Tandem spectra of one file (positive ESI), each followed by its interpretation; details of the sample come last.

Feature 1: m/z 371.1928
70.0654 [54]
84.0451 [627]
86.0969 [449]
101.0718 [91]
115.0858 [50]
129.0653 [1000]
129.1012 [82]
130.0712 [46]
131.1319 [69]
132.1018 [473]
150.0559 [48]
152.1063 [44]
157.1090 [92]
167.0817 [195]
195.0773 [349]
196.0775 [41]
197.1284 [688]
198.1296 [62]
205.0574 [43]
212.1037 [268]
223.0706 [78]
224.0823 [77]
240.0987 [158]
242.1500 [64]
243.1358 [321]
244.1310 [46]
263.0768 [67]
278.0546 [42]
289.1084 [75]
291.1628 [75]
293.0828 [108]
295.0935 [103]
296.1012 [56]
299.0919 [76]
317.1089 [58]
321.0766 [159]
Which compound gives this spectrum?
Ion C16H27N4O6+, likely [M+H]+ of C16H26N4O6; structure open. (p = 0.78). Retention 2.9 min.
Chance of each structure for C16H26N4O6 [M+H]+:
- CC(C)CC(NC(=O)C(CCC(N)=O)NC(=O)C1CCC(=O)N1)C(=O)O (in silico), p=0.09
- CCC(C)C(NC(=O)C(CCC(N)=O)NC(=O)C1CCC(=O)N1)C(=O)O (in silico), p=0.03
- something else, p=0.88

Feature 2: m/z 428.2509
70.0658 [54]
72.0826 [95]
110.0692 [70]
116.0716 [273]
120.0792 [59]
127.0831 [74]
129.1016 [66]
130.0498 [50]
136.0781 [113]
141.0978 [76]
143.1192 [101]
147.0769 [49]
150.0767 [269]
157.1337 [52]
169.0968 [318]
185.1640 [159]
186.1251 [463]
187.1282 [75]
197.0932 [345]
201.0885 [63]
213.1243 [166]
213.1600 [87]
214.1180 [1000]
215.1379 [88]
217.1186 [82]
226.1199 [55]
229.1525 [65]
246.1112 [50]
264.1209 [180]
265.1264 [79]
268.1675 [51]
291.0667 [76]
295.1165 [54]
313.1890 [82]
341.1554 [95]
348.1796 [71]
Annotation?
Best ion formula, uncertain: C19H34N5O6+. (p = 0.54). Retention 3.1 min.

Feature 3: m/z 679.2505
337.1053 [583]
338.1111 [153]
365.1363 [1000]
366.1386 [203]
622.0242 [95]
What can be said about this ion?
Formula candidates: C33H44O13P+ (91% of fragment height). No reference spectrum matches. Retention 1.8 min.

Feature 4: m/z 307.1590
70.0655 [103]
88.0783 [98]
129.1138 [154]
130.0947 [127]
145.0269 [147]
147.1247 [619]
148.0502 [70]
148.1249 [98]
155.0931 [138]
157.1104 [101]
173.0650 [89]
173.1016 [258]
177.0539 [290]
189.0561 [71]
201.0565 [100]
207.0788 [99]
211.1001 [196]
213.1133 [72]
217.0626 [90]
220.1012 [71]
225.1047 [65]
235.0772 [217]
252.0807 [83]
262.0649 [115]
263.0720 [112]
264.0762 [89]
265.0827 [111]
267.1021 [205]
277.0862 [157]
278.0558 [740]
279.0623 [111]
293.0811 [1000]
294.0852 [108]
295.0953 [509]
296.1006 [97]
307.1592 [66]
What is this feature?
Reads as metal adduct ion. (p = 0.56). Retention 3.3 min.

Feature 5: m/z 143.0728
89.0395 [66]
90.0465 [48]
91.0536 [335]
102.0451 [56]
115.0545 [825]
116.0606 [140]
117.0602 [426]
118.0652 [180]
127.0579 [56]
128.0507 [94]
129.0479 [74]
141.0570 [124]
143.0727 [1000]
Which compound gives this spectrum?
By mass alone: 115.0545 C9H7+, 89.0395 C7H5+. Formula: undetermined. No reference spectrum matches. Retention 1.0 min.

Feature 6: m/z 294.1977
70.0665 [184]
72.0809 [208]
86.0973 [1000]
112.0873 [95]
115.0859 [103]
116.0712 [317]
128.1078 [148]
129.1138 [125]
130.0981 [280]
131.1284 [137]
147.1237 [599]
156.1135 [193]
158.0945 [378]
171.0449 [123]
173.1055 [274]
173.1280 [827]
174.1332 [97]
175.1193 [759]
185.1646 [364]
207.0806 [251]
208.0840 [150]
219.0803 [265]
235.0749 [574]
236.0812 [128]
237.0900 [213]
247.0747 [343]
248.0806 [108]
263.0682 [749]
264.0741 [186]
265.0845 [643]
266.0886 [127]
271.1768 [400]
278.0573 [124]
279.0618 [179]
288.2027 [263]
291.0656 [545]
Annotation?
By mass alone: 86.0973 C5H12N+, 72.0809 C4H10N+. Possible markers: 86.0973 (leucine or isoleucine immonium). Formula: undetermined. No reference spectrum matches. Retention 3.3 min.

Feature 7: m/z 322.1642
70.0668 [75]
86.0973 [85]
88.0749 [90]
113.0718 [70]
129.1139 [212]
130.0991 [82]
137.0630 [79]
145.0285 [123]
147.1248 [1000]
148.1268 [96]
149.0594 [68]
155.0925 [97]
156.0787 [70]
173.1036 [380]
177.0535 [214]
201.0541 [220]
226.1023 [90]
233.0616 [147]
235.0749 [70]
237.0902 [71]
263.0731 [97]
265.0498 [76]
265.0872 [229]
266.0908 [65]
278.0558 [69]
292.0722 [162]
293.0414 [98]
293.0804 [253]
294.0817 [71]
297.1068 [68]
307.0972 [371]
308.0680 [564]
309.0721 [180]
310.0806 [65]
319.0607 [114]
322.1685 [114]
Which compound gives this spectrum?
By mass alone: 155.0925 C6H11N4O+, 147.1248 C5H15N4O+, 113.0718 C5H9N2O+, 86.0973 C5H12N+. Formula: undetermined. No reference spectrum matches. Retention 3.3 min.

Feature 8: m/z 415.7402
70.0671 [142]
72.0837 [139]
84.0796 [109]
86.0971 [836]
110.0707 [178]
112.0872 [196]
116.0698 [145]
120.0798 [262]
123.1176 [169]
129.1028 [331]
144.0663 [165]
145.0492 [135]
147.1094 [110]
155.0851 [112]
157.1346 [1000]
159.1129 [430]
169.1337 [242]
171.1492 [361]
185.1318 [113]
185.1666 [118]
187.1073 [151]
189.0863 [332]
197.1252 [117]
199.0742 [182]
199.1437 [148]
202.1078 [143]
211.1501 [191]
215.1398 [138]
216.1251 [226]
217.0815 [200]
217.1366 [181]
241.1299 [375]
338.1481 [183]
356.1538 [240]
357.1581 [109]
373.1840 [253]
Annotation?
By mass alone: 159.1129 C7H15N2O2+, 129.1028 C6H13N2O+, 123.1176 C9H15+, 110.0707 C5H8N3+, 86.0971 C5H12N+. Possible markers: 110.0707 (histidine immonium), 86.0971 (leucine or isoleucine immonium). Formula: undetermined. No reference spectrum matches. Retention 3.4 min.

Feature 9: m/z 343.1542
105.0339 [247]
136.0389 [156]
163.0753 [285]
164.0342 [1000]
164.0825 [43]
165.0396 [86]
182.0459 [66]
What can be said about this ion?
Best ion formula, uncertain: C20H23O5+. Some main peaks are unassigned, so the spectrum may be mixed. Retention 1.8 min.

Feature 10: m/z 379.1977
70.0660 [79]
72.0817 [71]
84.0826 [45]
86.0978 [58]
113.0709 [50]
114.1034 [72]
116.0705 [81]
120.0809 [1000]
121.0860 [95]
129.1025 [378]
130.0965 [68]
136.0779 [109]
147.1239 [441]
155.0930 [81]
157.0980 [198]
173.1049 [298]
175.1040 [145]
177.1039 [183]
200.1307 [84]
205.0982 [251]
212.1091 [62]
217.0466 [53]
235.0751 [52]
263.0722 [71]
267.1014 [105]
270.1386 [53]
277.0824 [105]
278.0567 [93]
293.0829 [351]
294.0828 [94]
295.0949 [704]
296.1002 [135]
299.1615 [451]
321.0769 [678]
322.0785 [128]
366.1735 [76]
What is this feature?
Best ion formula, uncertain: C18H27N4O5+. (p = 0.72). Retention 3.1 min.

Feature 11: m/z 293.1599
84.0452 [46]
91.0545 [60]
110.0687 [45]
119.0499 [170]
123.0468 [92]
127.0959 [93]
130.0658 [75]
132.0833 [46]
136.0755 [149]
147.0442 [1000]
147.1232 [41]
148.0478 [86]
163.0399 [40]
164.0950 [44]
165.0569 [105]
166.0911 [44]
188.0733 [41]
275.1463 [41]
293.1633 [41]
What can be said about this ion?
Tentatively N=C(N)NCC(O)CCNC(=O)C=Cc1ccc(O)cc1 (C14H20N4O3, [M+H]+). (p = 0.51). Retention 0.9 min.
Chance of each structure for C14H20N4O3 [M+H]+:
- N=C(N)NCC(O)CCNC(=O)C=Cc1ccc(O)cc1, p=0.51
- NC(N)=NCCC(O)CNC(=O)C=Cc1ccc(O)cc1, p=0.03
- something else, p=0.46

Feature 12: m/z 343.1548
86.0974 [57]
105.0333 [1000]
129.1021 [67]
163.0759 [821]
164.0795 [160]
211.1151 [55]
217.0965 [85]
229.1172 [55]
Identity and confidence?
[M+H]+ of C20H22O5; probably Di(propylene glycol) dibenzoate, CC(COCC(C)OC(=O)c1ccccc1)OC(=O)c1ccccc1 or a near isomer. (p = 0.82). Retention 1.3 min.
Chance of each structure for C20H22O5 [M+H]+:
- Di(propylene glycol) dibenzoate, CC(COCC(C)OC(=O)c1ccccc1)OC(=O)c1ccccc1, p=0.30
- 2-(2-benzoyloxypropoxy)propyl benzoate, CC(COC(=O)c1ccccc1)OCC(C)OC(=O)c1ccccc1, p=0.11
- 3-(3-benzoyloxypropoxy)propyl benzoate, O=C(OCCCOCCCOC(=O)c1ccccc1)c1ccccc1, p=0.10
- 2-(1-benzoyloxypropan-2-yloxy)propyl benzoate, CC(COC(=O)c1ccccc1)OC(C)COC(=O)c1ccccc1, p=0.09
- something else, p=0.40

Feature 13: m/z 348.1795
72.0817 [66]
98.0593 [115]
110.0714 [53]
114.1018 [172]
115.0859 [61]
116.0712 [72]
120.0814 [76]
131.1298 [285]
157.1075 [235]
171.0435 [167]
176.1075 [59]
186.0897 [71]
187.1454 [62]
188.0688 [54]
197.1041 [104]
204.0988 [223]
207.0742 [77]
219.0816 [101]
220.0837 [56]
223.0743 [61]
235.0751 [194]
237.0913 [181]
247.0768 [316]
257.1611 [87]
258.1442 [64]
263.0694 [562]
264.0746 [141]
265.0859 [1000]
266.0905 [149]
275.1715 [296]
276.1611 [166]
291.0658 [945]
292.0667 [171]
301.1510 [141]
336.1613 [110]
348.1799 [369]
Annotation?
By mass alone: 131.1298 C5H15N4+, 120.0814 C8H10N+, 116.0712 C5H10NO2+, 115.0859 C5H11N2O+, 72.0817 C4H10N+. Formula: undetermined. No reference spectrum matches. Retention 3.4 min.

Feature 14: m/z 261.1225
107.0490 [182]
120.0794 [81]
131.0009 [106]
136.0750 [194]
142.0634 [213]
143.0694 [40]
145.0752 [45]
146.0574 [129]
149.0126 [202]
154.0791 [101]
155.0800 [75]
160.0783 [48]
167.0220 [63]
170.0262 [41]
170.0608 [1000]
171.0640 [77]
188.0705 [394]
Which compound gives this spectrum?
Formula candidates: C14H17N2O3+ (48% of fragment height). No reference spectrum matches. Retention 1.7 min.

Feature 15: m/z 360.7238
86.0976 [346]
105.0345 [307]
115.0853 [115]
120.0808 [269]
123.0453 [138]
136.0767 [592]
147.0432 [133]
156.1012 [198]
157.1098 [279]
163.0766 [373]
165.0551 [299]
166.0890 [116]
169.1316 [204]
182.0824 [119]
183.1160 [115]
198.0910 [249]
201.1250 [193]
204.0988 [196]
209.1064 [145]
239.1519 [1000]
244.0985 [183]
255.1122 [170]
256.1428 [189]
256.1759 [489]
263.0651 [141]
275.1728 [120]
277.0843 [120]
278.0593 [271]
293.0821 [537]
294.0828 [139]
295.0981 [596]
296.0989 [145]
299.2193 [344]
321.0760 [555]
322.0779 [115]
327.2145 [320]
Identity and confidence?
By mass alone: 120.0808 C8H10N+. Possible markers: 120.0808 (phenylalanine immonium). Formula: undetermined. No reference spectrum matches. Retention 3.5 min.

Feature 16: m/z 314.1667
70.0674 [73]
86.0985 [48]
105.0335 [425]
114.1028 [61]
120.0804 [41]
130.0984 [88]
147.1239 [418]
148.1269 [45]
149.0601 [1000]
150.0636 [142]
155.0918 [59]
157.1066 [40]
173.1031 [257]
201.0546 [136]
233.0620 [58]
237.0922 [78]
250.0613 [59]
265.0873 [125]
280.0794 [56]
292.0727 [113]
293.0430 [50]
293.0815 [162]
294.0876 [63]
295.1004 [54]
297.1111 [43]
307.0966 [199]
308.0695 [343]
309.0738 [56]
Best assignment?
By mass alone: 147.1239 C5H15N4O+. Formula: undetermined. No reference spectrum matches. Retention 3.5 min.

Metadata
Source given for the study: food metagenome
Mass spectrometer: maXis
Study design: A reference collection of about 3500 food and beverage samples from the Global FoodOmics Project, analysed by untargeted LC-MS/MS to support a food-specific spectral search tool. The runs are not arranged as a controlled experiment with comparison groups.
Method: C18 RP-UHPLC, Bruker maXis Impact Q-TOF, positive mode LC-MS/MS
Extract: ethanol
Material: food and beverage
Dataset: Global Foodomics dataset 3500
MassIVE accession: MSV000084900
